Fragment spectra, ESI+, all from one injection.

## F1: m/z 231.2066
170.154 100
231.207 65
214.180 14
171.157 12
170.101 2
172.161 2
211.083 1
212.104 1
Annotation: Tentative composition C12H27N2O2+. This spectrum alone may not be enough to confirm it. Estimated probability 0.84. Retention time: 3.0 min.
Peak assignments: m/z 231.207 precursor; m/z 214.180 C12H24NO2+ (NH3 lost); m/z 170.154 C10H20NO+ (C2H7NO lost)
Structure candidates for C12H26N2O2 [M+H]+, most likely first: N-[2-(2-hydroxyethylamino)ethyl]octanamide, CCCCCCCC(=O)NCCNCCO, p=0.11; other, p=0.89

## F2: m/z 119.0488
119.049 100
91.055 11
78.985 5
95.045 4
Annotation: Tentative composition C8H7O+. Retention time: 3.1 min.

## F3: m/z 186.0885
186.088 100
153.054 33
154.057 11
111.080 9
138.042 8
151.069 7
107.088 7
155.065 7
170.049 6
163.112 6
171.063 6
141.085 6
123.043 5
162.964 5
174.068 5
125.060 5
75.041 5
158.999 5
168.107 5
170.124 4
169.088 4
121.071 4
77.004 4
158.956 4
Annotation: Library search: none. No formula scored well. Low-mass fragments fit 111.080 C7H11O+. Retention time: 3.1 min.

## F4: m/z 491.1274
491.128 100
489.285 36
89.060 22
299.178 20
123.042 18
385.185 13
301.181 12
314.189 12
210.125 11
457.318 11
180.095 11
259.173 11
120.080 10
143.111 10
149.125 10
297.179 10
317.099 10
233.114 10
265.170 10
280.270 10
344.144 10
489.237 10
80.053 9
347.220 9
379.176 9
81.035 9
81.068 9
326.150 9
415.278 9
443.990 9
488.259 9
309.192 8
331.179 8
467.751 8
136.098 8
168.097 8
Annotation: Tentative composition C21H20N6NaO7+. This ion alone may not settle the call. Retention time: 5.1 min.

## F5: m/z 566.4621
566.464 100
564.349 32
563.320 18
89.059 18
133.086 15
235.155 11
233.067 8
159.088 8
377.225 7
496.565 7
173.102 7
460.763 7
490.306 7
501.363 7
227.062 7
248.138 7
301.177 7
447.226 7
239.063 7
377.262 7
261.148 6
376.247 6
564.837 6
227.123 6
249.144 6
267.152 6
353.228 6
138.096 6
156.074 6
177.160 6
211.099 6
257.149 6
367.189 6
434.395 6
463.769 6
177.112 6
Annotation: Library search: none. No formula scored well. Low-mass fragments fit 173.102 C6H13N4O2+, 133.086 C6H13O3+, 89.059 C4H9O2+. Possible markers: 133.086 (polyethylene glycol unit), 89.059 (polyethylene glycol unit). Retention time: 5.2 min.

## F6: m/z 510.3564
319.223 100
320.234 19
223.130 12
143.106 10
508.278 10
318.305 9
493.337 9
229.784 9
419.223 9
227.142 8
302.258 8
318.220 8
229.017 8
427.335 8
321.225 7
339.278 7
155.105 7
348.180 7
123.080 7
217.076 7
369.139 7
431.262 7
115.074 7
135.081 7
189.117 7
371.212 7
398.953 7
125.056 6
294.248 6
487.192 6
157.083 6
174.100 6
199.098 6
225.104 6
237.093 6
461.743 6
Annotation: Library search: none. No formula scored well. Low-mass fragments fit 143.106 C8H15O2+. Retention time: 5.3 min.

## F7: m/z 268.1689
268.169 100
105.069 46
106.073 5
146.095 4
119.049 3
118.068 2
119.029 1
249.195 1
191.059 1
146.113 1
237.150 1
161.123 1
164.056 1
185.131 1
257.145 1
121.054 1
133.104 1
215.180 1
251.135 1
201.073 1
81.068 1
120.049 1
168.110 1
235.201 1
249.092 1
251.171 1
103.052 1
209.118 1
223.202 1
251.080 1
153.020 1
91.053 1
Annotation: Tentative composition C18H22NO+. This scan alone may not settle the call. Estimated probability 0.77. Retention time: 5.4 min.
Peak assignments: m/z 268.169 precursor; m/z 119.049 C8H7O+; m/z 105.069 C8H9+

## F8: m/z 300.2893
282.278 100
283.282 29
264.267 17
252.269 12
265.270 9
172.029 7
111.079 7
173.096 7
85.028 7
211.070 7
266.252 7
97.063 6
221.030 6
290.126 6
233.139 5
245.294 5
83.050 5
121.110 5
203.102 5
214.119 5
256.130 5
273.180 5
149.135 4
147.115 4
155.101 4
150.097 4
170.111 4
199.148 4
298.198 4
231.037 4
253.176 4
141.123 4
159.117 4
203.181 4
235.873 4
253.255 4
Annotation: C18H38NO2+; most likely C18H37NO2 as [M+H]+. No structure assigned. Estimated probability 0.83. Retention time: 5.5 min.
Peak assignments: m/z 282.278 C18H36NO+ (H2O lost); m/z 264.267 C18H34N+ (2 H2O lost); m/z 147.115 C11H15+; m/z 97.063 C6H9O+; m/z 85.028 C4H5O2+

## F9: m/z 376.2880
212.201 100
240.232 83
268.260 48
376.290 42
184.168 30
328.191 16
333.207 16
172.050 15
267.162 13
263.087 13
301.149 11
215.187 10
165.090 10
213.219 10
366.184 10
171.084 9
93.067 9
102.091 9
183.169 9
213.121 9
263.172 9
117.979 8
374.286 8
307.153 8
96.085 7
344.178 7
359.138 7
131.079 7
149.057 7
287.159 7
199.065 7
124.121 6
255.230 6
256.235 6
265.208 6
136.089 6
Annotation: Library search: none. No formula scored well. Low-mass fragments fit 165.090 C10H13O2+, 102.091 C5H12NO+. Retention time: 5.5 min.

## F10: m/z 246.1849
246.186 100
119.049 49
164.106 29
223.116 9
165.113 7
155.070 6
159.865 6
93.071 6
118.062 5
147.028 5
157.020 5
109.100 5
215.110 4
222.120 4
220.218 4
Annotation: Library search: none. Tentative formulas, best first: C16H24NO+ (score 0.61, explains 36%). If C16H24NO+: peaks explained: 164.106 C10H14NO+, 119.049 C8H7O+, 109.100 C8H13+. Retention time: 5.6 min.

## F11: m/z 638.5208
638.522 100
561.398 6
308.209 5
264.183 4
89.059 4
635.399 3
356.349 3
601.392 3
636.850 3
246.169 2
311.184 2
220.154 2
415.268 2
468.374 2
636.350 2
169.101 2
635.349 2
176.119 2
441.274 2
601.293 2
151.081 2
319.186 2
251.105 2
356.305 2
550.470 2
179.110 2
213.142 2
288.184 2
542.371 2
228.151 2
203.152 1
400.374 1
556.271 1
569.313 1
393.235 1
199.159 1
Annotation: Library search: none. No formula scored well. Low-mass fragments fit 169.101 C13H13+, 89.059 C4H9O2+. Possible markers: 89.059 (polyethylene glycol unit). Retention time: 5.7 min.

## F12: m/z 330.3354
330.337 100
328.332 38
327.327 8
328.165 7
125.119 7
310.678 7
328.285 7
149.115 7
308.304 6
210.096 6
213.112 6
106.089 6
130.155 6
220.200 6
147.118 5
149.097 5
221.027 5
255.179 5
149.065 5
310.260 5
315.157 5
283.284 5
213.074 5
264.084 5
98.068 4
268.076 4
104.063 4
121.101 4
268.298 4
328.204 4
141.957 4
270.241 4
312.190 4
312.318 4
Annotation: Tentative composition C20H44NO2+. This scan alone may not settle the call. Retention time: 5.8 min.

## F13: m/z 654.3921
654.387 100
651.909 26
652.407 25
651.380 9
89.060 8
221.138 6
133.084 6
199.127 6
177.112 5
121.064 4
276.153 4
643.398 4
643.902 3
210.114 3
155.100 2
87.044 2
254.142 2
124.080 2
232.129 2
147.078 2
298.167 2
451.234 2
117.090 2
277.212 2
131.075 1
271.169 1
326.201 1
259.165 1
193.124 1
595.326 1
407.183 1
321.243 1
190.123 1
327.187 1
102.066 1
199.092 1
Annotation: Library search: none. No formula scored well. Low-mass fragments fit 121.064 C8H9O+, 89.060 C4H9O2+, 87.044 C4H7O2+. Possible markers: 89.060 (polyethylene glycol unit). Retention time: 5.8 min.

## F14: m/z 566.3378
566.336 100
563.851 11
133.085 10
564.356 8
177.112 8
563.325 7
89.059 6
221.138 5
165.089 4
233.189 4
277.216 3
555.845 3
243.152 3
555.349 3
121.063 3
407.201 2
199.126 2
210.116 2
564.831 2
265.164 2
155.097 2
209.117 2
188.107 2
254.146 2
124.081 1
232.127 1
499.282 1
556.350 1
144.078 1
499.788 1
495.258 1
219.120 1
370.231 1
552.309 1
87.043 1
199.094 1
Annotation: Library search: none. No formula scored well. Low-mass fragments fit 133.085 C6H13O3+, 89.059 C4H9O2+, 87.043 C4H7O2+. Possible markers: 133.085 (polyethylene glycol unit), 89.059 (polyethylene glycol unit). Retention time: 5.8 min.

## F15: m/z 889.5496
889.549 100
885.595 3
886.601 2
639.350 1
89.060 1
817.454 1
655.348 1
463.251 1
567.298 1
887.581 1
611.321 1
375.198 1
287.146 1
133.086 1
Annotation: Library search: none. No formula scored well. Low-mass fragments fit 133.086 C6H13O3+, 89.060 C4H9O2+. Possible markers: 133.086 (polyethylene glycol unit), 89.060 (polyethylene glycol unit). Retention time: 5.8 min.

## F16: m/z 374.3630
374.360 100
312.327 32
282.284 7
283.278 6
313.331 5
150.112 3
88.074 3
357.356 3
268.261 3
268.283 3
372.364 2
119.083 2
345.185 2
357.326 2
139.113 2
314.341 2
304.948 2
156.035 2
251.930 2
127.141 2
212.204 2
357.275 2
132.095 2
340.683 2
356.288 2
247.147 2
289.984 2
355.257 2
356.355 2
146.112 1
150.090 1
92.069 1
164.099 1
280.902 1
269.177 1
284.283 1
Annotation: Tentative composition C22H48NO3+. Retention time: 5.9 min.
